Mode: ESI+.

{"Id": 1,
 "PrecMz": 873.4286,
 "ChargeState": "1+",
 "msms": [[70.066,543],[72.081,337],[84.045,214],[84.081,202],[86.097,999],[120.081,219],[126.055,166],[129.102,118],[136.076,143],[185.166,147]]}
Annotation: Low-mass fragments fit 136.076 C8H10NO+, 126.055 C6H8NO2+, 120.081 C8H10N+, 86.097 C5H12N+, 84.081 C5H10N+, 84.045 C4H6NO+, 72.081 C4H10N+, 70.066 C4H8N+. Often a marker: 120.081 (phenylalanine immonium), 86.097 (leucine or isoleucine immonium), 84.081 (lysine or pipecolate immonium); isomers are possible. Retention 224 s.

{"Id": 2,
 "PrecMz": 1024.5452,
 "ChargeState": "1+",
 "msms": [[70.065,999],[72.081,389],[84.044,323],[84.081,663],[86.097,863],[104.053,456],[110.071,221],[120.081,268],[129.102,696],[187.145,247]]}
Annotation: Ion C47H75N11NaO13+, likely [M+Na]+ of C47H75N11O13; structure open. This ion alone may not settle the call. Retention 226 s.
Peak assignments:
187.145 C9H19N2O2+
120.081 C8H10N+
110.071 C5H8N3+
86.097 C5H12N+
84.081 C5H10N+
84.044 C4H6NO+
72.081 C4H10N+
70.065 C4H8N+

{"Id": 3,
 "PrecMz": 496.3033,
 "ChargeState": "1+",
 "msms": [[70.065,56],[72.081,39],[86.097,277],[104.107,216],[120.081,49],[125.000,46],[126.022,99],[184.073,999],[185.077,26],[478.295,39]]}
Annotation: Ion C23H47NO8P+, likely [M+H]+ of C23H46NO8P; structure open. Class: Glycerophospholipids. Retention 226 s.
Peak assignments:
184.073 C5H15NO4P+
125.000 C2H6O4P+
120.081 C8H10N+
104.107 C5H14NO+
86.097 C5H12N+
70.065 C4H8N+

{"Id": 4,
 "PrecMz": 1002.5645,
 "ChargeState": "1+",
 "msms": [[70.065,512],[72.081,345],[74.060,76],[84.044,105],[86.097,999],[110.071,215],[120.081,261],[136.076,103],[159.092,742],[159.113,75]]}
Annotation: Ion formula probably C47H76N11O13+. A better scan would help confirm this. Retention 226 s.
Peak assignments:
159.113 C7H15N2O2+
159.092 C10H11N2+
136.076 C8H10NO+
120.081 C8H10N+
110.071 C5H8N3+
86.097 C5H12N+
84.044 C4H6NO+
74.060 C3H8NO+
72.081 C4H10N+
70.065 C4H8N+

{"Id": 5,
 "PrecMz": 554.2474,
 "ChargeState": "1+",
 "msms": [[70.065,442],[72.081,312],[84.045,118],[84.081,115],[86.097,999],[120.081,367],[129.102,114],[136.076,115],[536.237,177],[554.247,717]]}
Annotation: Losses from the precursor: H2O to 536.237. Low-mass fragments fit 136.076 C8H10NO+, 120.081 C8H10N+, 86.097 C5H12N+, 84.081 C5H10N+, 84.045 C4H6NO+, 72.081 C4H10N+, 70.065 C4H8N+. Often a marker: 120.081 (phenylalanine immonium), 86.097 (leucine or isoleucine immonium), 70.065 (proline immonium); isomers are possible. Formula candidates: C27H37N3NaO8+ 0.29. Retention 227 s.

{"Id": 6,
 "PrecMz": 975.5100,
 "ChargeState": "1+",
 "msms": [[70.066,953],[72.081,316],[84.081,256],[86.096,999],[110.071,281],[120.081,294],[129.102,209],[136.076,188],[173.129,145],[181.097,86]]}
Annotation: Low-mass fragments fit 173.129 C8H17N2O2+, 136.076 C8H10NO+, 120.081 C8H10N+, 110.071 C5H8N3+, 86.096 C5H12N+, 84.081 C5H10N+, 72.081 C4H10N+, 70.066 C4H8N+. Often a marker: 136.076 (tyrosine immonium), 120.081 (phenylalanine immonium), 110.071 (histidine immonium); isomers are possible. Retention 227 s.

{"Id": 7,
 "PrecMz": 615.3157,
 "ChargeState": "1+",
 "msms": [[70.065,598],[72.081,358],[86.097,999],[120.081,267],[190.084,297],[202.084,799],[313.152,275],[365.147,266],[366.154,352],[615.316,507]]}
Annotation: [M+Na]+ of C33H44N4O6; best candidate, uncertain: Urobilinogen, CCC1=C(C)C(Cc2[nH]c(Cc3[nH]c(CC4NC(=O)C(C)=C4CC)c(C)c3CCC(=O)O)c(CCC(=O)O)c2C)NC1=O. Retention 227 s.
Peak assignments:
615.316 C33H44N4NaO6+ (precursor)
202.084 C10H13NNaO2+
190.084 C9H13NNaO2+
120.081 C8H10N+
86.097 C5H12N+
72.081 C4H10N+
70.065 C4H8N+
Candidates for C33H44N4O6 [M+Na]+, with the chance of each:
Urobilinogen, CCC1=C(C)C(Cc2[nH]c(Cc3[nH]c(CC4NC(=O)C(C)=C4CC)c(C)c3CCC(=O)O)c(CCC(=O)O)c2C)NC1=O (0.56)
CCC1=C(C)C(Cc2[nH]c(Cc3[nH]c(CC4NC(=O)C(CC)=C4C)c(C)c3CCC(=O)O)c(CCC(=O)O)c2C)NC1=O (0.09)
not listed (0.35)

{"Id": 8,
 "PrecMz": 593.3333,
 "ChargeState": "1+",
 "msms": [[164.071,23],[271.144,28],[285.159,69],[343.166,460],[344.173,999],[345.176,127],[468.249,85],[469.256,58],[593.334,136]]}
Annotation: Ion C33H45N4O6+, likely [M+H]+ of C33H44N4O6; structure open. Class: Tetrapyrroles and derivatives. Retention 228 s.
Peak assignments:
593.334 C33H45N4O6+ (precursor)
468.249 C26H34N3O5+
344.173 C19H24N2O4+•
343.166 C19H23N2O4+
285.159 C17H21N2O2+
Candidates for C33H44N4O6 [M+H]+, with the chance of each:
CCC1=C(C)C(Cc2[nH]c(C=C3N=C(CC4NC(=O)C(C)C4CC)C(C)=C3CCC(=O)O)c(CCC(=O)O)c2C)NC1=O (in silico) (0.16)
not listed (0.84)

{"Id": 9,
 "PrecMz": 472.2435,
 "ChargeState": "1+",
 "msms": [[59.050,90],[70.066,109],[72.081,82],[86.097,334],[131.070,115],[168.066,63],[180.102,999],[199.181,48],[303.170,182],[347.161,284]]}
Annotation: Ion formula probably C25H34N3O6+. This ion alone may not settle the call. Retention 228 s.
Peak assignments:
347.161 C18H23N2O5+
303.170 C17H23N2O3+
199.181 C11H23N2O+
180.102 C10H14NO2+
168.066 C8H10NO3+
131.070 C6H11O3+
86.097 C5H12N+
72.081 C4H10N+
70.066 C4H8N+
59.050 C3H7O+

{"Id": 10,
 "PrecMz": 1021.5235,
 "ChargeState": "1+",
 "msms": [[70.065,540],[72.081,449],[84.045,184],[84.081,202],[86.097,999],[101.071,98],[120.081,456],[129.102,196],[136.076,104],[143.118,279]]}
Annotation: Ion formula probably C46H73N10O16+. Retention 228 s.
Peak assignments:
143.118 C7H15N2O+
136.076 C8H10NO+
120.081 C8H10N+
101.071 C4H9N2O+
86.097 C5H12N+
84.081 C5H10N+
84.045 C4H6NO+
72.081 C4H10N+
70.065 C4H8N+

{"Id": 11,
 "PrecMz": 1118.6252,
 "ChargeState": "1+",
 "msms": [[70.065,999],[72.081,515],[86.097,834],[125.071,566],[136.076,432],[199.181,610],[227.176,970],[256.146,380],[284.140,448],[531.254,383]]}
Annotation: Ion C56H84N11O13+, likely [M+H]+ of C56H83N11O13; structure open. Class: Polypeptides. Retention 229 s.
Peak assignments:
284.140 C16H18N3O2+
256.146 C15H18N3O+
227.176 C12H23N2O2+
199.181 C11H23N2O+
136.076 C8H10NO+
125.071 C6H9N2O+
86.097 C5H12N+
72.081 C4H10N+
70.065 C4H8N+
Candidates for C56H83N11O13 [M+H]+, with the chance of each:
CC(C)CC(N)C(=O)NC(CC(C)C)C(=O)NC(C(=O)NC(C(=O)NC(Cc1ccc(O)cc1)C(=O)N1CCCC1C(=O)NC(Cc1c[nH]c2ccccc12)C(=O)NC(C(=O)NC(CCC(N)=O)C(=O)O)C(C)O)C(C)C)C(C)C (in silico) (0.16)
not listed (0.84)

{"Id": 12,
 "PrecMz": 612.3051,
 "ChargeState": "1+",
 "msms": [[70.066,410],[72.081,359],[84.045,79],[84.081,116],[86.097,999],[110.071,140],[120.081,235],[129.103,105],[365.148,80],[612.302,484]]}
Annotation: Low-mass fragments fit 120.081 C8H10N+, 110.071 C5H8N3+, 86.097 C5H12N+, 84.081 C5H10N+, 84.045 C4H6NO+, 72.081 C4H10N+, 70.066 C4H8N+. Often a marker: 120.081 (phenylalanine immonium), 86.097 (leucine or isoleucine immonium), 70.066 (proline immonium); isomers are possible. Retention 230 s.

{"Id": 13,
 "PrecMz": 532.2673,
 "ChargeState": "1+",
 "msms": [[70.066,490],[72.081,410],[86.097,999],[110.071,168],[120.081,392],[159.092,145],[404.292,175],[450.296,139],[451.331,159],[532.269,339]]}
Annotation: Low-mass fragments fit 159.092 C10H11N2+, 120.081 C8H10N+, 110.071 C5H8N3+, 86.097 C5H12N+, 72.081 C4H10N+, 70.066 C4H8N+. Often a marker: 120.081 (phenylalanine immonium), 110.071 (histidine immonium), 86.097 (leucine or isoleucine immonium); isomers are possible. Formula candidates: C24H42N3O8S+ 0.17. Retention 231 s.

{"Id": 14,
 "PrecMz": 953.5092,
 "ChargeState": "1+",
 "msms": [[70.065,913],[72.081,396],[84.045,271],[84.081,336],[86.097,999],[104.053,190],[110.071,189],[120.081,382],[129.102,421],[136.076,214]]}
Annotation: Ion formula probably C44H70N10NaO12+. This ion alone may not settle the call. Retention 231 s.
Peak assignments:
136.076 C8H10NO+
120.081 C8H10N+
110.071 C5H8N3+
86.097 C5H12N+
84.081 C5H10N+
84.045 C4H6NO+
72.081 C4H10N+
70.065 C4H8N+

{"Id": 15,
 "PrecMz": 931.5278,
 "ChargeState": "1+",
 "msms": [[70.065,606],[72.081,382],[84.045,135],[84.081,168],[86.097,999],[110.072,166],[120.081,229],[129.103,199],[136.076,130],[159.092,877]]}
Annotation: Ion formula probably C44H71N10O12+. A better scan would help confirm this. Retention 231 s.
Peak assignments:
159.092 C10H11N2+
136.076 C8H10NO+
120.081 C8H10N+
110.072 C5H8N3+
86.097 C5H12N+
84.081 C5H10N+
84.045 C4H6NO+
72.081 C4H10N+
70.065 C4H8N+

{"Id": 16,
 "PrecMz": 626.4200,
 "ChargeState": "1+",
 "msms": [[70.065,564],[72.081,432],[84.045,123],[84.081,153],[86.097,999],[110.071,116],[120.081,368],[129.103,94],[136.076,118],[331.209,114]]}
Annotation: Ion formula probably C30H56N7O7+. A better scan would help confirm this. Retention 232 s.
Peak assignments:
331.209 C13H27N6O4+
136.076 C8H10NO+
120.081 C8H10N+
110.071 C5H8N3+
86.097 C5H12N+
84.081 C5H10N+
84.045 C4H6NO+
72.081 C4H10N+
70.065 C4H8N+

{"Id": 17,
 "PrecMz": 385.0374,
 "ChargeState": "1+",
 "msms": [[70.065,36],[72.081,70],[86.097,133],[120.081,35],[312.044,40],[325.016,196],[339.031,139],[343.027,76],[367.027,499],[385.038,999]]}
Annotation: Losses from the precursor: H2O to 367.027, C2H2O to 343.027, C2H4O2 to 325.016. Low-mass fragments fit 120.081 C8H10N+, 86.097 C5H12N+, 72.081 C4H10N+, 70.065 C4H8N+. Often a marker: 86.097 (leucine or isoleucine immonium); isomers are possible. Retention 232 s.

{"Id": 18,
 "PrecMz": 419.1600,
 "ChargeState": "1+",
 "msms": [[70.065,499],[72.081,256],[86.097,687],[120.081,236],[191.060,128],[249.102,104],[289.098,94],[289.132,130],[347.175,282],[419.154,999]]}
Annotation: Low-mass fragments fit 120.081 C8H10N+, 86.097 C5H12N+, 72.081 C4H10N+, 70.065 C4H8N+. Often a marker: 120.081 (phenylalanine immonium), 86.097 (leucine or isoleucine immonium), 70.065 (proline immonium); isomers are possible. Retention 233 s.

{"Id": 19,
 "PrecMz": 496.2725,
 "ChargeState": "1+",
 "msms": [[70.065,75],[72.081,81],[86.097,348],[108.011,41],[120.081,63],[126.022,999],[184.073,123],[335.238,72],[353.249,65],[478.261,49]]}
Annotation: Ion C26H42NO6S+, likely [M+H]+ of C26H41NO6S; structure open. Class: Steroids and steroid derivatives. Retention 233 s.
Peak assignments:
478.261 C26H40NO5S+ (H2O lost)
353.249 C24H33O2+
335.238 C24H31O+
184.073 C9H12O4+•
126.022 C2H8NO3S+
120.081 C8H10N+
108.011 C2H6NO2S+
86.097 C5H12N+
72.081 C4H10N+
70.065 C4H8N+

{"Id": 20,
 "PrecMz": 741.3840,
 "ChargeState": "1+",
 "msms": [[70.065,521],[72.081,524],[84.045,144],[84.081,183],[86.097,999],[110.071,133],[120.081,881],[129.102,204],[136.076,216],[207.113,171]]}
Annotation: Low-mass fragments fit 136.076 C8H10NO+, 120.081 C8H10N+, 110.071 C5H8N3+, 86.097 C5H12N+, 84.081 C5H10N+, 84.045 C4H6NO+, 72.081 C4H10N+, 70.065 C4H8N+. Often a marker: 136.076 (tyrosine immonium), 120.081 (phenylalanine immonium), 86.097 (leucine or isoleucine immonium); isomers are possible. Retention 233 s.

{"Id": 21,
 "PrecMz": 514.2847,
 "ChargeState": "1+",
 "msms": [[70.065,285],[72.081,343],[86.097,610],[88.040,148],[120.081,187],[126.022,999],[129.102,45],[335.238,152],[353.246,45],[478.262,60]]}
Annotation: Ion formula probably C26H44NO7S+. Class: Steroids and steroid derivatives. Retention 233 s.
Peak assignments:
478.262 C26H40NO5S+ (2 H2O lost)
335.238 C24H31O+
126.022 C2H8NO3S+
120.081 C8H10N+
88.040 C3H6NO2+
86.097 C5H12N+
72.081 C4H10N+
70.065 C4H8N+

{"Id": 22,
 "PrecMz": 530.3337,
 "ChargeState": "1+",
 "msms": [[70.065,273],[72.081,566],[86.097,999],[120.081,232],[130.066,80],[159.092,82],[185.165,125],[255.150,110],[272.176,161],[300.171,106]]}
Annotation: Ion formula probably C28H44N5O5+. This ion alone may not settle the call. Retention 234 s.
Peak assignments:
300.171 C17H22N3O2+
272.176 C16H22N3O+
255.150 C16H19N2O+
185.165 C10H21N2O+
159.092 C10H11N2+
130.066 C9H8N+
120.081 C8H10N+
86.097 C5H12N+
72.081 C4H10N+
70.065 C4H8N+

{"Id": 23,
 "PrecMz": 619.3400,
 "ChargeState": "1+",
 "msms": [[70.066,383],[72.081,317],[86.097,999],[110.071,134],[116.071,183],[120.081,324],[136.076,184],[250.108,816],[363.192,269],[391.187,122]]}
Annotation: Low-mass fragments fit 136.076 C8H10NO+, 120.081 C8H10N+, 116.071 C5H10NO2+, 110.071 C5H8N3+, 86.097 C5H12N+, 72.081 C4H10N+, 70.066 C4H8N+. Often a marker: 136.076 (tyrosine immonium), 120.081 (phenylalanine immonium), 86.097 (leucine or isoleucine immonium); isomers are possible. Formula candidates: C33H51N2O7S+ 0.09. Retention 234 s.

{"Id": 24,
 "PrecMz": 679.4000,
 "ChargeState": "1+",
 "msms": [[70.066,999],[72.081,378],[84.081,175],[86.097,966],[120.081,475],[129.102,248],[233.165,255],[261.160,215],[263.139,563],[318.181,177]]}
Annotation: Ion C31H56N6NaO9+, likely [M+Na]+ of C31H56N6O9; structure open. This ion alone may not settle the call. Retention 235 s.
Peak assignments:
318.181 C17H24N3O3+
263.139 C14H19N2O3+
261.160 C15H21N2O2+
233.165 C14H21N2O+
120.081 C8H10N+
86.097 C5H12N+
84.081 C5H10N+
72.081 C4H10N+
70.066 C4H8N+

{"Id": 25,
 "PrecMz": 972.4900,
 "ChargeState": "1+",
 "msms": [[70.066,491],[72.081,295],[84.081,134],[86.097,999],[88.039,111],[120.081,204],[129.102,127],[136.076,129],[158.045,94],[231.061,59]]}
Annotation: Ion formula probably C50H67N8O12+. What was isolated is the M+1 isotope of that ion. Retention 235 s.

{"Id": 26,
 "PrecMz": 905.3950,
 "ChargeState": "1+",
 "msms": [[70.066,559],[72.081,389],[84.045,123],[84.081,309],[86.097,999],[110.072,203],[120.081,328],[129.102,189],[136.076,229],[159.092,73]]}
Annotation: Low-mass fragments fit 159.092 C10H11N2+, 136.076 C8H10NO+, 120.081 C8H10N+, 110.072 C5H8N3+, 86.097 C5H12N+, 84.081 C5H10N+, 84.045 C4H6NO+, 72.081 C4H10N+, 70.066 C4H8N+. Often a marker: 136.076 (tyrosine immonium), 120.081 (phenylalanine immonium), 110.072 (histidine immonium); isomers are possible. Retention 236 s.

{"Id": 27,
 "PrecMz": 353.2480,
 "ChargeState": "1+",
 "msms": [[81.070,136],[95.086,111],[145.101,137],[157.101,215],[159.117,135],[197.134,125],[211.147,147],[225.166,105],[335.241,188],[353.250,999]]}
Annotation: Low-mass fragments fit 159.117 C12H15+, 157.101 C12H13+, 145.101 C11H13+, 95.086 C7H11+, 81.070 C6H9+. Retention 237 s.

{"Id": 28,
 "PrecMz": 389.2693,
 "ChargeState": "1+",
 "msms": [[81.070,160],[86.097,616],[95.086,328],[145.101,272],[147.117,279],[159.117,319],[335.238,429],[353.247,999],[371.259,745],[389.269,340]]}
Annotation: Losses from the precursor: H2O to 371.259, 3 H2O to 335.238. Low-mass fragments fit 159.117 C12H15+, 147.117 C11H15+, 145.101 C11H13+, 95.086 C7H11+, 86.097 C5H12N+, 81.070 C6H9+. Often a marker: 86.097 (leucine or isoleucine immonium); isomers are possible. Retention 237 s.

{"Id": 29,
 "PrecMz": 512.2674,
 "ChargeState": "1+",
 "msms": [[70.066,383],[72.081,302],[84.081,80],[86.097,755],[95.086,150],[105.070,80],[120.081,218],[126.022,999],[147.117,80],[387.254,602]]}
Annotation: Ion C26H42NO7S+, likely [M+H]+ of C26H41NO7S; structure open. Class: Steroids and steroid derivatives. Retention 238 s.
Peak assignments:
387.254 C24H35O4+
147.117 C11H15+
126.022 C2H8NO3S+
120.081 C8H10N+
105.070 C8H9+
95.086 C7H11+
86.097 C5H12N+
84.081 C5H10N+
72.081 C4H10N+
70.066 C4H8N+

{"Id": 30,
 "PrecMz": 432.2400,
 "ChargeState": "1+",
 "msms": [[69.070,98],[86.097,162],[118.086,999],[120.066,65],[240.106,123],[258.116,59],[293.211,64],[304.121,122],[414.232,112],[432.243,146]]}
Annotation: Ion formula probably C21H38NO6S+. A better scan would help confirm this. Retention 238 s.
Peak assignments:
432.243 C21H38NO6S+ (precursor)
414.232 C21H36NO5S+ (H2O lost)
304.121 C13H22NO5S+
293.211 C18H29O3+
258.116 C12H20NO3S+
240.106 C12H18NO2S+
120.066 C4H10NO3+
118.086 C5H12NO2+
86.097 C5H12N+
69.070 C5H9+

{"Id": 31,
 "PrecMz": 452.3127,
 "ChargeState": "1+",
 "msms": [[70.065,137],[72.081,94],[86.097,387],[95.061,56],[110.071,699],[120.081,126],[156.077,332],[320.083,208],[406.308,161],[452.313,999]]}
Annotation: Ion formula probably C24H42N3O5+. Retention 238 s.
Peak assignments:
452.313 C24H42N3O5+ (precursor)
406.308 C23H40N3O3+ (CH2O2 lost)
156.077 C6H10N3O2+
120.081 C8H10N+
110.071 C5H8N3+
95.061 C5H7N2+
86.097 C5H12N+
72.081 C4H10N+
70.065 C4H8N+
Candidates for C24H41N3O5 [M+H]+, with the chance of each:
O=C(O)CCCCCCCCCCCCCCCCC(=O)NC(Cc1cnc[nH]1)C(=O)O (in silico) (0.21)
not listed (0.79)

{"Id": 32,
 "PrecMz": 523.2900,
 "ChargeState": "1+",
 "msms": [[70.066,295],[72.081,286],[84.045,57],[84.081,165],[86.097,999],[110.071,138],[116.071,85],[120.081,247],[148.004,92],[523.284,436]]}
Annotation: Ion formula probably C29H39N4O5+. This ion alone may not settle the call. Retention 239 s.
Peak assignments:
120.081 C8H10N+
116.071 C5H10NO2+
110.071 C5H8N3+
86.097 C5H12N+
84.081 C5H10N+
84.045 C4H6NO+
72.081 C4H10N+
70.066 C4H8N+

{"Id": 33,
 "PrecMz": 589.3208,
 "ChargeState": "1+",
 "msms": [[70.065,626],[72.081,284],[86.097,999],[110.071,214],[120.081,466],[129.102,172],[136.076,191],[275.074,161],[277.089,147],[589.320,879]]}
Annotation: Low-mass fragments fit 136.076 C8H10NO+, 120.081 C8H10N+, 110.071 C5H8N3+, 86.097 C5H12N+, 72.081 C4H10N+, 70.065 C4H8N+. Often a marker: 136.076 (tyrosine immonium), 120.081 (phenylalanine immonium), 110.071 (histidine immonium); isomers are possible. Retention 240 s.

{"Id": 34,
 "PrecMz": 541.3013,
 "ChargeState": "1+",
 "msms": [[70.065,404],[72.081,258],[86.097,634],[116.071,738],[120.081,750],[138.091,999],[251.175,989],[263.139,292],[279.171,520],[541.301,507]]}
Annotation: Ion C29H41N4O6+, likely [M+H]+ of C29H40N4O6; structure open. Retention 241 s.
Peak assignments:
541.301 C29H41N4O6+ (precursor)
279.171 C15H23N2O3+
263.139 C14H19N2O3+
251.175 C14H23N2O2+
138.091 C8H12NO+
120.081 C8H10N+
116.071 C5H10NO2+
86.097 C5H12N+
72.081 C4H10N+
70.065 C4H8N+

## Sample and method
Source: Mus musculus
Mass spectrometer: Q Exactive
Study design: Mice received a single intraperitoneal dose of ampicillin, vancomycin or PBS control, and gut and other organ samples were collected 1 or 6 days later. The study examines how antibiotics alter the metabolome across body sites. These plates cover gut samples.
Sample metadata: extract: methanol-water (1:1); material: caecum; method: reverse phase C18, positive ESI, Q Exactive
Data set: ABX 3D Mouse Plates 1-16
